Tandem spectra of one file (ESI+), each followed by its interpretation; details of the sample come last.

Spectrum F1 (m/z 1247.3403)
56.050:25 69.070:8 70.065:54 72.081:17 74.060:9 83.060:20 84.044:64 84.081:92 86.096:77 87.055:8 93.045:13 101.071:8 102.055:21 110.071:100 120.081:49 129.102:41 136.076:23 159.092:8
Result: Fragments with one fitting formula: 159.092 C10H11N2+, 110.071 C5H8N3+, 102.055 C4H8NO2+, 101.071 C4H9N2O+, 93.045 C5H5N2+, 87.055 C3H7N2O+, 86.096 C5H12N+, 84.081 C5H10N+, 84.044 C4H6NO+, 83.060 C4H7N2+, 74.060 C3H8NO+, 72.081 C4H10N+, 70.065 C4H8N+, 69.070 C5H9+, 56.050 C3H6N+. No formula scored well. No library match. RT 4.8 min.

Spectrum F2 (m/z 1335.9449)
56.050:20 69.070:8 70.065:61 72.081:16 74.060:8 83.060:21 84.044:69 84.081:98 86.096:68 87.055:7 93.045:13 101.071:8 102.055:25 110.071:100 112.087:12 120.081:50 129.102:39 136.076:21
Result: Fragments with one fitting formula: 112.087 C5H10N3+, 110.071 C5H8N3+, 102.055 C4H8NO2+, 101.071 C4H9N2O+, 93.045 C5H5N2+, 87.055 C3H7N2O+, 86.096 C5H12N+, 84.081 C5H10N+, 84.044 C4H6NO+, 83.060 C4H7N2+, 74.060 C3H8NO+, 72.081 C4H10N+, 70.065 C4H8N+, 69.070 C5H9+, 56.050 C3H6N+. No formula scored well. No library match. RT 4.8 min.

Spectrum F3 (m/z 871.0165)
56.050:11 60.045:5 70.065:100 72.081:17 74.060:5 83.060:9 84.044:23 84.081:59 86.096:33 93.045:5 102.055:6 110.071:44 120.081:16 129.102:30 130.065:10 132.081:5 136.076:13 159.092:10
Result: Fragments with one fitting formula: 159.092 C10H11N2+, 132.081 C9H10N+, 130.065 C9H8N+, 110.071 C5H8N3+, 102.055 C4H8NO2+, 93.045 C5H5N2+, 86.096 C5H12N+, 84.081 C5H10N+, 84.044 C4H6NO+, 83.060 C4H7N2+, 74.060 C3H8NO+, 72.081 C4H10N+, 70.065 C4H8N+, 60.045 C2H6NO+, 56.050 C3H6N+. No formula scored well. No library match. RT 4.8 min.

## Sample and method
Organism: Mus musculus
Acquired on: Q Exactive
Sample: material: liver; extract: 70% methanol; genotype: Baat knockout
Dataset: BAAT knockout mouse metabolome
Keywords: Mouse, bile acid, BAAT
